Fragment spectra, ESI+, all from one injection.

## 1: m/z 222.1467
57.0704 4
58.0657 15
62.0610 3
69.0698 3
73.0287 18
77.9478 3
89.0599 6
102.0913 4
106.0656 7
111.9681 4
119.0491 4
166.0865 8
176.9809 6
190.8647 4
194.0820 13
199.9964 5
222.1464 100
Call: Tentative composition C11H21NNaO2+. This ion alone may not settle the call. (p = 0.89). Eluted at 161 s.
Annotated peaks: 222.1464 precursor | 106.0656 C7H8N+ | 102.0913 C5H12NO+ | 73.0287 C3H5O2+ | 69.0698 C5H9+ | 62.0610 C2H8NO+ | 58.0657 C3H8N+ | 57.0704 C4H9+

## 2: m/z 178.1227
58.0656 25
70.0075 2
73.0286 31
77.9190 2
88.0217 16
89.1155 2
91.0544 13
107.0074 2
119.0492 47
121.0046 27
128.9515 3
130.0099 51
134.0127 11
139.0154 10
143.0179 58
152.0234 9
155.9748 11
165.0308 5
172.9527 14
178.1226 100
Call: Tentative composition C11H16NO+. Some main peaks are unassigned, so the spectrum may be mixed. Eluted at 162 s.

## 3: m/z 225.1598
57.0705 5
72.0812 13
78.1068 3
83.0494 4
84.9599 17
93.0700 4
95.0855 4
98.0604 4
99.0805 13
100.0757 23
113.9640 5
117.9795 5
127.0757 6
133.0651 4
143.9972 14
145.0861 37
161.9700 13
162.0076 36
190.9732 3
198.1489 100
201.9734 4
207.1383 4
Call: Tentative composition C12H21N2O2+. (p = 0.53). Eluted at 162 s.
Annotated peaks: 198.1489 C11H20NO2+ | 133.0651 C9H9O+ | 127.0757 C7H11O2+ | 100.0757 C5H10NO+ | 99.0805 C6H11O+ | 98.0604 C5H8NO+ | 95.0855 C7H11+ | 72.0812 C4H10N+ | 57.0705 C4H9+

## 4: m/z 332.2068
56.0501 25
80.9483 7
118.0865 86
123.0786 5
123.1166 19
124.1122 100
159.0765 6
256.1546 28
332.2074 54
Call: Ion C16H30NO6+, likely [M+H]+ of C16H29NO6; structure open. (p = 0.84). Eluted at 164 s.
Annotated peaks: 332.2074 precursor | 256.1546 C13H22NO4+ | 124.1122 C8H14N+ | 123.1166 C9H15+ | 118.0865 C5H12NO2+ | 56.0501 C3H6N+

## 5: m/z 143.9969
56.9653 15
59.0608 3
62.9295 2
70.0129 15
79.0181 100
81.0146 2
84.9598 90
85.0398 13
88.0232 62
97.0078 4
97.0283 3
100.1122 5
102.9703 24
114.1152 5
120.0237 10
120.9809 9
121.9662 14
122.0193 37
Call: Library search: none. No formula scored well. Fragments with one fitting formula: 79.0181 C5H3O+. Eluted at 165 s.

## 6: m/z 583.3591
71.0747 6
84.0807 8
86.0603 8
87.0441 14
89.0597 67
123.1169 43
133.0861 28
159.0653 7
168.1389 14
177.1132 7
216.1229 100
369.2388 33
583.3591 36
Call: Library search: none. Tentative formulas, best first: C30H51N2O9+ (96% of fragment height). Fragments with one fitting formula: 168.1389 C10H18NO+, 133.0861 C6H13O3+, 123.1169 C9H15+, 89.0597 C4H9O2+, 87.0441 C4H7O2+, 86.0603 C4H8NO+, 84.0807 C5H10N+. Commonly read as 133.0861 (polyethylene glycol unit), 89.0597 (polyethylene glycol unit), though other structures fit. Eluted at 169 s.

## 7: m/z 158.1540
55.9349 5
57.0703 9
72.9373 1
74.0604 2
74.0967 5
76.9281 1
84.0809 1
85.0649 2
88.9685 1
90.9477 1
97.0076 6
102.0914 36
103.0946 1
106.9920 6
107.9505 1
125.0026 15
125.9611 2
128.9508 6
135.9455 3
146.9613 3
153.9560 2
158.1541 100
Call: Ion C9H20NO+, likely [M+H]+ of C9H19NO; structure open. (p = 0.88). Eluted at 169 s.
Possible structures for C9H19NO [M+H]+ (probability): 3-methyl-N-(2-methylpropyl)butanamide, CC(C)CNC(=O)CC(C)C (0.06) | N-(2-methylpropyl)pentanamide, CCCCC(=O)NCC(C)C (0.06) | N,N-dibutylformamide, CCCCN(C=O)CCCC (0.05) | other (0.83)
Annotated peaks: 158.1541 precursor | 102.0914 C5H12NO+ | 85.0649 C5H9O+ | 74.0967 C4H12N+ | 74.0604 C3H8NO+ | 57.0703 C4H9+

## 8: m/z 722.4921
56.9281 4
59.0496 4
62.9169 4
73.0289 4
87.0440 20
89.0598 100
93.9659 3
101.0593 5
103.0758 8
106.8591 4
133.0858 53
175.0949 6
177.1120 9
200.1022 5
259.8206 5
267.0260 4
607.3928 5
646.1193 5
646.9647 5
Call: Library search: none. No formula scored well. Fragments with one fitting formula: 103.0758 C5H11O2+, 89.0598 C4H9O2+, 87.0440 C4H7O2+. Commonly read as 89.0598 (polyethylene glycol unit), though other structures fit. Eluted at 170 s.

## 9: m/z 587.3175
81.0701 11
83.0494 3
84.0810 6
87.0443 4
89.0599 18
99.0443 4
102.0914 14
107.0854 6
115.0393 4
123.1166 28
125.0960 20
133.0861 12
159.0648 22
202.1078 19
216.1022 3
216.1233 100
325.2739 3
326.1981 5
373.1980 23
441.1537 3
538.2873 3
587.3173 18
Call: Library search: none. Tentative formulas, best first: C28H47N2O11+ (100% of fragment height). Fragments with one fitting formula: 123.1166 C9H15+, 107.0854 C8H11+, 89.0599 C4H9O2+, 84.0810 C5H10N+, 81.0701 C6H9+. Commonly read as 89.0599 (polyethylene glycol unit), though other structures fit. Eluted at 174 s.

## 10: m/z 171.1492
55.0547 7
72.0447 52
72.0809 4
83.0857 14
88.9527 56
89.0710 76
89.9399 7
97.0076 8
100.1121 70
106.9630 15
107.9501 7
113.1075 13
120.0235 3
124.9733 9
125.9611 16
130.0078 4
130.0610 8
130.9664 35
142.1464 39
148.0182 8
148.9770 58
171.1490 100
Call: Ion C9H19N2O+, likely [M+H]+ of C9H18N2O; structure open. (p = 0.90). Eluted at 174 s.
Possible structures for C9H18N2O [M+H]+ (probability): 3-Cyclohexyl-1,1-dimethylurea, CN(C)C(=O)NC1CCCCC1 (0.33) | 1-Cyclohexyl-3-ethylurea, CCNC(=O)NC1CCCCC1 (0.04) | other (0.63)
Annotated peaks: 171.1490 precursor | 113.1075 C6H13N2+ | 100.1121 C6H14N+ | 89.0710 C3H9N2O+ | 83.0857 C6H11+ | 72.0809 C4H10N+ | 72.0447 C3H6NO+ | 55.0547 C4H7+

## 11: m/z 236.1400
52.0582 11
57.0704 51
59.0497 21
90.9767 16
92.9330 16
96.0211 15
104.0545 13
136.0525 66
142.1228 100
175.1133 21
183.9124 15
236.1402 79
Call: Tentative composition C11H23ClNO2+. This scan alone may not settle the call. (p = 0.68). Eluted at 175 s.
Possible structures for C11H22ClNO2 [M+H]+ (probability): CC1(C)CC(O)CC(C)(C)N1OCCCl (in silico) (0.12) | other (0.88)
Annotated peaks: 236.1402 precursor | 142.1228 C8H16NO+ | 136.0525 C5H11ClNO+ | 96.0211 C2H7ClNO+ | 59.0497 C3H7O+ | 57.0704 C4H9+

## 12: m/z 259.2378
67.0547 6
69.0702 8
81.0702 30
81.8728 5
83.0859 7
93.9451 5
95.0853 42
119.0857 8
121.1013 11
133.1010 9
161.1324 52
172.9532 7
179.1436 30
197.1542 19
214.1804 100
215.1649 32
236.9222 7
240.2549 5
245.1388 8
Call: Ion C14H31N2O2+, likely [M+H]+ of C14H30N2O2; structure open. This scan alone may not settle the call. (p = 0.75). Eluted at 178 s.
Annotated peaks: 214.1804 C12H24NO2+ | 133.1010 C10H13+ | 121.1013 C9H13+ | 119.0857 C9H11+ | 95.0853 C7H11+ | 83.0859 C6H11+ | 81.0702 C6H9+ | 69.0702 C5H9+ | 67.0547 C5H7+

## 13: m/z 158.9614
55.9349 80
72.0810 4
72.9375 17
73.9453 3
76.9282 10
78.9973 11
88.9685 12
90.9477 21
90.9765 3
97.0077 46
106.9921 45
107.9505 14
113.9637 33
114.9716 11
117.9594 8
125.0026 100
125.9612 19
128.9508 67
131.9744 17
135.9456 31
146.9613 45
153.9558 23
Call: Reads as inorganic or metal-containing ion. (p = 0.80). Eluted at 179 s.

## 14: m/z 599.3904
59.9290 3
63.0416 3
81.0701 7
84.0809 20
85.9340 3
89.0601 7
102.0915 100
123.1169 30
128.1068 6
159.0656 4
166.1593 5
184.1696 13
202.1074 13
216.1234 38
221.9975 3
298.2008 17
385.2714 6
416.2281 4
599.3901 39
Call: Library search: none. Tentative formulas, best first: C31H55N2O9+ (89% of fragment height). Fragments with one fitting formula: 166.1593 C11H20N+, 123.1169 C9H15+, 102.0915 C5H12NO+, 89.0601 C4H9O2+, 84.0809 C5H10N+, 81.0701 C6H9+. Commonly read as 84.0809 (lysine or pipecolate immonium), though other structures fit. Eluted at 180 s.

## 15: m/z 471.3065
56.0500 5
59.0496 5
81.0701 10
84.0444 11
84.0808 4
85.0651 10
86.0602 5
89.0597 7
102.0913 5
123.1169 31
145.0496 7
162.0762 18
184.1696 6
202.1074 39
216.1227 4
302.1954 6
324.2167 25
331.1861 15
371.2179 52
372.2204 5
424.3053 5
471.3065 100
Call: Tentative composition C24H43N2O7+. (p = 0.78). Eluted at 180 s.
Annotated peaks: 471.3065 precursor | 371.2179 C18H31N2O6+ | 331.1861 C15H27N2O6+ | 324.2167 C18H30NO4+ | 302.1954 C15H28NO5+ | 216.1227 C10H18NO4+ | 202.1074 C9H16NO4+ | 184.1696 C11H22NO+ | 162.0762 C6H12NO4+ | 145.0496 C6H9O4+ | 123.1169 C9H15+ | 102.0913 C5H12NO+ | 86.0602 C4H8NO+ | 85.0651 C5H9O+ | 84.0808 C5H10N+ | 84.0444 C4H6NO+ | 81.0701 C6H9+ | 59.0496 C3H7O+ | 56.0500 C3H6N+

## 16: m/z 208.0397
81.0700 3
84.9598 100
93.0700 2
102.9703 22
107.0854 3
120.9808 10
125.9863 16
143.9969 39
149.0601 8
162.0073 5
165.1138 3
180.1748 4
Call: Reads as calcium adduct ion (CaC7H10N3O2+). (p = 0.80). Eluted at 181 s.

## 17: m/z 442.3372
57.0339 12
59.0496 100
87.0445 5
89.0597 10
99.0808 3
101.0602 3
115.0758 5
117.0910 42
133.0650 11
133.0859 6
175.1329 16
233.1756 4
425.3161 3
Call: Likely PPG (7), CC(O)COC(C)COC(C)COC(C)COC(C)COC(C)COC(C)CO (C21H44O8, [M+NH4]+). Class: Organooxygen compounds. (p = 0.85). Eluted at 181 s.
Possible structures for C21H44O8 [M+NH4]+ (probability): PPG (7), CC(O)COC(C)COC(C)COC(C)COC(C)COC(C)COC(C)CO (0.85) | CC(O)COCC(C)OCC(C)OCC(C)OCC(C)OCC(C)OCC(C)O (0.03) | other (0.12)
Annotated peaks: 233.1756 C12H25O4+ | 175.1329 C9H19O3+ | 133.0859 C6H13O3+ | 133.0650 C9H9O+ | 117.0910 C6H13O2+ | 115.0758 C6H11O2+ | 89.0597 C4H9O2+ | 87.0445 C4H7O2+ | 59.0496 C3H7O+ | 57.0339 C3H5O+

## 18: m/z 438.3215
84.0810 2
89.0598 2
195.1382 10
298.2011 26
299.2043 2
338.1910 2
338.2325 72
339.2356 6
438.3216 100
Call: Tentative composition C25H44NO5+. This scan alone may not settle the call. (p = 0.80). Eluted at 182 s.
Annotated peaks: 438.3216 precursor | 338.2325 C19H32NO4+ | 298.2011 C16H28NO4+ | 195.1382 C12H19O2+

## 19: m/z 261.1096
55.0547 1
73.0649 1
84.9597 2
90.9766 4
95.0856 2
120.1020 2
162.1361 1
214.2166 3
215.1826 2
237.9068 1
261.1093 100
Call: Tentative composition C13H18NaO4+. This scan alone may not settle the call. Eluted at 183 s.

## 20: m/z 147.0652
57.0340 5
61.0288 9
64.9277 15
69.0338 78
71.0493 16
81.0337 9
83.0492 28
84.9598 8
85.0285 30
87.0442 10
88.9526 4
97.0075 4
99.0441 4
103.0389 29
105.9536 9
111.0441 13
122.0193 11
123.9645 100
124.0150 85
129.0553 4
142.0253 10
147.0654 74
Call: Ion formula C6H11O4+; adduct and structure open. Eluted at 184 s.

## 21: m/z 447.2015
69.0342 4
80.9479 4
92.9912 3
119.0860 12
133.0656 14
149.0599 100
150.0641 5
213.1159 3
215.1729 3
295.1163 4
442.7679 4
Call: Tentative composition C24H31O8+. (p = 0.87). Eluted at 185 s.
Possible structures for C24H30O8 [M+H]+ (probability): O=Cc1ccccc1OCCOCCOCCOCCOCCOc1ccccc1C=O (0.20) | other (0.80)
Annotated peaks: 149.0599 C9H9O2+ | 133.0656 C9H9O+ | 119.0860 C9H11+

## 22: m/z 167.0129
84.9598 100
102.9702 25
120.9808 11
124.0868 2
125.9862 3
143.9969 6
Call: Reads as inorganic or metal-containing ion. (p = 0.80). Eluted at 185 s.

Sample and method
Source given for the study: environmental samples
Acquired on: Q Exactive
Preparation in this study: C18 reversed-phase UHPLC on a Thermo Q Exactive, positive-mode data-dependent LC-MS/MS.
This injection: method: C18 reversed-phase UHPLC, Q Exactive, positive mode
Data set: EMP 500 Metabolomics
Keywords: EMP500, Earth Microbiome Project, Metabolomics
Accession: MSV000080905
